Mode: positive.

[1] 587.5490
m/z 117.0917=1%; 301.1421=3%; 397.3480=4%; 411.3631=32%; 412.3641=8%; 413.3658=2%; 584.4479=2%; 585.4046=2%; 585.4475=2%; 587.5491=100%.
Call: Ion formula probably C36H72N2NaO2+. This ion alone may not settle the call. Observed at 540 s.

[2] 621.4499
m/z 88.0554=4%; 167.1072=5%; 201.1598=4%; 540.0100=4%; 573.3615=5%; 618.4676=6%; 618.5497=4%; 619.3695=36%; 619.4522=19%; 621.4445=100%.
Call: Ion formula probably C38H62NaO5+. This ion alone may not settle the call. Observed at 552 s.

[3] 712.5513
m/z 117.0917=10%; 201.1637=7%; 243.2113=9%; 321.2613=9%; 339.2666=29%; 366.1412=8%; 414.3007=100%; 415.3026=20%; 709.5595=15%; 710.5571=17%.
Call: Likely formula C44H73NO6 ([M+H]+, ion C44H74NO6+). Likely class: Steroids and steroid derivatives. (p = 0.83). Observed at 549 s.
Candidates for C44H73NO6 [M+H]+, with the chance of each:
- CCCCCC=CCC=CCCCCCCCC(=O)OC1CCC2(C)C(CCC3C2CC(O)C2(C)C(C(C)CCC(=O)NCC(=O)O)CCC32)C1: 0.31
- none of these: 0.69
Assigned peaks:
- 117.0917: C6H13O2+
- 201.1637: C15H21+
- 243.2113: C18H27+
- 321.2613: C17H37O5+
- 339.2666: C24H35O+
- 414.3007: C26H40NO3+

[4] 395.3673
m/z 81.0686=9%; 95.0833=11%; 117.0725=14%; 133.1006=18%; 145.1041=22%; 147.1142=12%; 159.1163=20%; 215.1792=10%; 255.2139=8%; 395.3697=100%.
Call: Low-mass fragments fit 159.1163 C12H15+, 133.1006 C10H13+. No formula scored well. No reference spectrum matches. Observed at 546 s.

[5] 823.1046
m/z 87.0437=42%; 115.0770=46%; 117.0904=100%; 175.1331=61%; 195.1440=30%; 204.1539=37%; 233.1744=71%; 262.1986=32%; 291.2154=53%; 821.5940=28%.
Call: Low-mass fragments fit 87.0437 C4H7O2+. No formula scored well. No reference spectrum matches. Observed at 539 s.

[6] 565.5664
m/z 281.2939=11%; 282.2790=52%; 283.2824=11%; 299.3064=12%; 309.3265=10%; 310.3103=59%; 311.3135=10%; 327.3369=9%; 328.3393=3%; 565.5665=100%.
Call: Likely N-[2-(hexadecanoylamino)ethyl]octadecanamide, CCCCCCCCCCCCCCCCCC(=O)NCCNC(=O)CCCCCCCCCCCCCCC or a close isomer (C36H72N2O2, [M+H]+). (p = 0.73). Observed at 539 s.
Candidates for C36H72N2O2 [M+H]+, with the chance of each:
- N-[2-(hexadecanoylamino)ethyl]octadecanamide, CCCCCCCCCCCCCCCCCC(=O)NCCNC(=O)CCCCCCCCCCCCCCC: 0.73
- none of these: 0.27
Assigned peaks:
- 281.2939: C18H37N2+
- 282.2790: C18H36NO+
- 299.3064: C18H39N2O+
- 309.3265: C20H41N2+
- 310.3103: C20H40NO+
- 327.3369: C20H43N2O+
- 565.5665: C36H73N2O2+ (precursor)

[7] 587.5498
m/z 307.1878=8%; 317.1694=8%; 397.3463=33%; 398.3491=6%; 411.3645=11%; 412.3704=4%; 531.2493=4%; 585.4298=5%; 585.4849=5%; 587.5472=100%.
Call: Ion formula probably C36H72N2NaO2+. This ion alone may not settle the call. Observed at 538 s.

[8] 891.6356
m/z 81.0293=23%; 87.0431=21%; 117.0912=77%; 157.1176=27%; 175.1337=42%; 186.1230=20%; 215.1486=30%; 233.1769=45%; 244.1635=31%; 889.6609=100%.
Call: Low-mass fragments fit 117.0912 C6H13O2+, 87.0431 C4H7O2+. No formula scored well. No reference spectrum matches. Observed at 557 s.

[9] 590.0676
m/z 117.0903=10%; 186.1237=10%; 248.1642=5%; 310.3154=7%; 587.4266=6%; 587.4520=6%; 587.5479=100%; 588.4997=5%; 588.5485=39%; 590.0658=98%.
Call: Likely inorganic or metal-containing ion. (p = 0.80). Observed at 548 s.

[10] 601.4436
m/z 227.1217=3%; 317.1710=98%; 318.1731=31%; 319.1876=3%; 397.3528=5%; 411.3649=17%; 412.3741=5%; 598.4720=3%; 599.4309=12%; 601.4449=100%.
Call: Ion formula probably C37H61O6+. This scan alone may not settle the call. Much of the strong signal is not assigned to this ion. Observed at 548 s.

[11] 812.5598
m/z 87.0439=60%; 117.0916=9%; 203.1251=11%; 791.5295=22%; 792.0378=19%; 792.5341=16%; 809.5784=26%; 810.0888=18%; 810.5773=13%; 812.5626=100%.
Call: Low-mass fragments fit 117.0916 C6H13O2+, 87.0439 C4H7O2+. No formula scored well. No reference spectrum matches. Observed at 543 s.

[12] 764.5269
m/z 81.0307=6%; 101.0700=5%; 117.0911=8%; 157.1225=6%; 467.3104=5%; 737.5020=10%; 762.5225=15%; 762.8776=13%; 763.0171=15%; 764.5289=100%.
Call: Low-mass fragments fit 157.1225 C9H17O2+, 117.0911 C6H13O2+, 101.0700 C4H9N2O+. No formula scored well. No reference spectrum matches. Observed at 554 s.

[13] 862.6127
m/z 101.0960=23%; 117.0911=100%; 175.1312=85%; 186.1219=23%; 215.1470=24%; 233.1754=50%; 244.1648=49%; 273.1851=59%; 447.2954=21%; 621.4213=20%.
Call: Low-mass fragments fit 117.0911 C6H13O2+, 101.0960 C6H13O+. No formula scored well. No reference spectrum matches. Observed at 547 s.

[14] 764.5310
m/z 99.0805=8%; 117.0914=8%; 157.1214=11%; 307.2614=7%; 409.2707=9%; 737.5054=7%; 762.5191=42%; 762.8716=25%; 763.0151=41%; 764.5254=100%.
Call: Low-mass fragments fit 117.0914 C6H13O2+, 99.0805 C6H11O+. No formula scored well. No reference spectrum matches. Observed at 556 s.

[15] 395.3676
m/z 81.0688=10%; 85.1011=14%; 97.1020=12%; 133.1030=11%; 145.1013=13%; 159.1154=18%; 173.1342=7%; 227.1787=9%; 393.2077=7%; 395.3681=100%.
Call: The ion is C29H47+. Observed at 557 s.

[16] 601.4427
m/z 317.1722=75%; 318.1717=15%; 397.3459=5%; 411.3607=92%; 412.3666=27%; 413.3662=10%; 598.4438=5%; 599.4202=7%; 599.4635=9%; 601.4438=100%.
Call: Ion formula probably C37H61O6+. This scan alone may not settle the call. (p = 0.74). Observed at 549 s.
Assigned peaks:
- 317.1722: C19H25O4+
- 397.3459: C28H45O+
- 411.3607: C29H47O+ (loss of C8H14O5)
- 601.4438: C37H61O6+ (precursor)

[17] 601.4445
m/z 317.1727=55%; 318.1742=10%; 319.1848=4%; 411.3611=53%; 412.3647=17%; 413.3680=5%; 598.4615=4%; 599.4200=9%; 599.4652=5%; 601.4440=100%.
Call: Ion formula probably C37H61O6+. This scan alone may not settle the call. (p = 0.78). Observed at 553 s.
Assigned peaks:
- 317.1727: C19H25O4+
- 411.3611: C29H47O+ (loss of C8H14O5)
- 601.4440: C37H61O6+ (precursor)

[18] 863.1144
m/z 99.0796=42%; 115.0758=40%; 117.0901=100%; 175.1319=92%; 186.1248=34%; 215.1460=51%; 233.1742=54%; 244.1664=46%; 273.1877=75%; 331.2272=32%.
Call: Low-mass fragments fit 115.0758 C6H11O2+. No formula scored well. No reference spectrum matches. Observed at 548 s.

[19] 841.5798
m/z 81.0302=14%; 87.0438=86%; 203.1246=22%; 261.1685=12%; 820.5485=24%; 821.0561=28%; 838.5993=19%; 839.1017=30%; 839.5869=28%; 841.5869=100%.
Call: Low-mass fragments fit 87.0438 C4H7O2+. No formula scored well. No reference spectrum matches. Observed at 551 s.

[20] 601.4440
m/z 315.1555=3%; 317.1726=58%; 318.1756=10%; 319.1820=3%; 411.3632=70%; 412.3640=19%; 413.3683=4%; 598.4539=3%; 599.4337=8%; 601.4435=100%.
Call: Ion formula probably C37H61O6+. This scan alone may not settle the call. (p = 0.78). Observed at 552 s.
Assigned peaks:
- 317.1726: C19H25O4+
- 411.3632: C29H47O+ (loss of C8H14O5)
- 601.4435: C37H61O6+ (precursor)

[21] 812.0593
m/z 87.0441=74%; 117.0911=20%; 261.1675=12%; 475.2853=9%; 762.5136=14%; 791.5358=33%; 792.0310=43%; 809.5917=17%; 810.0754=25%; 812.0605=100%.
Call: Low-mass fragments fit 117.0911 C6H13O2+, 87.0441 C4H7O2+. No formula scored well. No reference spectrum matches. Observed at 543 s.

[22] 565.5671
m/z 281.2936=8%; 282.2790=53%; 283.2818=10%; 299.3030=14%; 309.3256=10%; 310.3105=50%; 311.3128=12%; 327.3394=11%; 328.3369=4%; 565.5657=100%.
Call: Likely N-[2-(hexadecanoylamino)ethyl]octadecanamide, CCCCCCCCCCCCCCCCCC(=O)NCCNC(=O)CCCCCCCCCCCCCCC or a close isomer (C36H72N2O2, [M+H]+). Likely class: Fatty Acyls. This scan alone may not settle the call. (p = 0.71). Observed at 538 s.
Candidates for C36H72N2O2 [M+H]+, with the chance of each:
- N-[2-(hexadecanoylamino)ethyl]octadecanamide, CCCCCCCCCCCCCCCCCC(=O)NCCNC(=O)CCCCCCCCCCCCCCC: 0.71
- none of these: 0.29
Assigned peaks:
- 281.2936: C18H37N2+
- 282.2790: C18H36NO+
- 309.3256: C20H41N2+
- 310.3105: C20H40NO+
- 565.5657: C36H73N2O2+ (precursor)

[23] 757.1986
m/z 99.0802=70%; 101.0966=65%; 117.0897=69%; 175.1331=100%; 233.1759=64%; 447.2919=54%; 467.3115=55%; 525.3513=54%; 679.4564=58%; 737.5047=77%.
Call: Low-mass fragments fit 101.0966 C6H13O+. No formula scored well. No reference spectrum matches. Observed at 554 s.

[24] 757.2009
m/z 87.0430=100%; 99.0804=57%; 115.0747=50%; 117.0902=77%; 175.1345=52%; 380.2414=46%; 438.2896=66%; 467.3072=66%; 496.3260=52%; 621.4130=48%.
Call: Low-mass fragments fit 99.0804 C6H11O+, 87.0430 C4H7O2+. No formula scored well. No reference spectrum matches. Observed at 552 s.

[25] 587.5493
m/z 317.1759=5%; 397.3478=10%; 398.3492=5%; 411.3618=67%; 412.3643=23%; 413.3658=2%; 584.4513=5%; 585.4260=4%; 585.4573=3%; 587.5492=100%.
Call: Ion formula probably C36H72N2NaO2+. This ion alone may not settle the call. Observed at 539 s.

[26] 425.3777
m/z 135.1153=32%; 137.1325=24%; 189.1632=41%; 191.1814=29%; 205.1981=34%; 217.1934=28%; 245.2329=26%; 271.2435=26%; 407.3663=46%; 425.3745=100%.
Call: The ion is C30H49O+. Observed at 540 s.

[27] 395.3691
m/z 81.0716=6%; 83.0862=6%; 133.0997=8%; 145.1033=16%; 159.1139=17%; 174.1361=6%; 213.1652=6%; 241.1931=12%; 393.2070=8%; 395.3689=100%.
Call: Ion formula probably C29H47+. This scan alone may not settle the call. Observed at 556 s.

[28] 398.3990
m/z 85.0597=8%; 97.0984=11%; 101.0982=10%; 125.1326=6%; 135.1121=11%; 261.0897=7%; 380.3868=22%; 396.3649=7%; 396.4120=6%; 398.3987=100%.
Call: The ion is C25H52NO2+. Observed at 553 s.

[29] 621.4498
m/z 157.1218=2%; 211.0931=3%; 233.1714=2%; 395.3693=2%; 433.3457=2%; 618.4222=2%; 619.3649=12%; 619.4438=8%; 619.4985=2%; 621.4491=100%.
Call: Ion formula probably C38H62NaO5+. This ion alone may not settle the call. Observed at 550 s.

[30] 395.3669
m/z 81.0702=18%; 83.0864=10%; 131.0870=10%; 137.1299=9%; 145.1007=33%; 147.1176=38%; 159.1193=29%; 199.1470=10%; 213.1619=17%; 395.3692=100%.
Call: Low-mass fragments fit 145.1007 C11H13+, 81.0702 C6H9+. No formula scored well. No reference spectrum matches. Observed at 547 s.

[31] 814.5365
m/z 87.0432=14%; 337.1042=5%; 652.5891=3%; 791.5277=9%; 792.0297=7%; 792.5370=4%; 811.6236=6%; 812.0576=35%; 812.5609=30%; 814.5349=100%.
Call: Low-mass fragments fit 87.0432 C4H7O2+. No formula scored well. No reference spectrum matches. Observed at 541 s.

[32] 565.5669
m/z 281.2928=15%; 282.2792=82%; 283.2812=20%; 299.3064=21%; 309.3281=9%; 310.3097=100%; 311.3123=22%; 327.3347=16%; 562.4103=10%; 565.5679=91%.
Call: Likely N-[2-(hexadecanoylamino)ethyl]octadecanamide, CCCCCCCCCCCCCCCCCC(=O)NCCNC(=O)CCCCCCCCCCCCCCC or a close isomer (C36H72N2O2, [M+H]+). Likely class: Fatty Acyls. This scan alone may not settle the call. (p = 0.74). Observed at 537 s.
Candidates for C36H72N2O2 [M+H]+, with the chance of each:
- N-[2-(hexadecanoylamino)ethyl]octadecanamide, CCCCCCCCCCCCCCCCCC(=O)NCCNC(=O)CCCCCCCCCCCCCCC: 0.74
- none of these: 0.26
Assigned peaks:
- 282.2792: C18H36NO+
- 299.3064: C18H39N2O+
- 310.3097: C20H40NO+
- 327.3347: C20H43N2O+
- 565.5679: C36H73N2O2+ (precursor)

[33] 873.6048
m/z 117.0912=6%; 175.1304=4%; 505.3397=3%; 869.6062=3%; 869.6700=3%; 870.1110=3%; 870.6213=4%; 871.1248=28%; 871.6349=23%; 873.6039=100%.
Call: Low-mass fragments fit 117.0912 C6H13O2+. No formula scored well. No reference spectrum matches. Observed at 544 s.

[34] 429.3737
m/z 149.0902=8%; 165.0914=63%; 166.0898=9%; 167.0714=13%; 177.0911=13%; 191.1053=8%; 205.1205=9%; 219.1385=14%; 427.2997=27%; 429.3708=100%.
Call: Ion formula probably C29H49O2+. (p = 0.60). Observed at 552 s.
Assigned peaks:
- 165.0914: C10H13O2+
- 177.0911: C11H13O2+
- 191.1053: C12H15O2+
- 219.1385: C14H19O2+
- 429.3708: C29H49O2+ (precursor)

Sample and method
Organism: Homo sapiens
MS platform: maXis
Run details: material: feces
Study: Danone fermentation study
MassIVE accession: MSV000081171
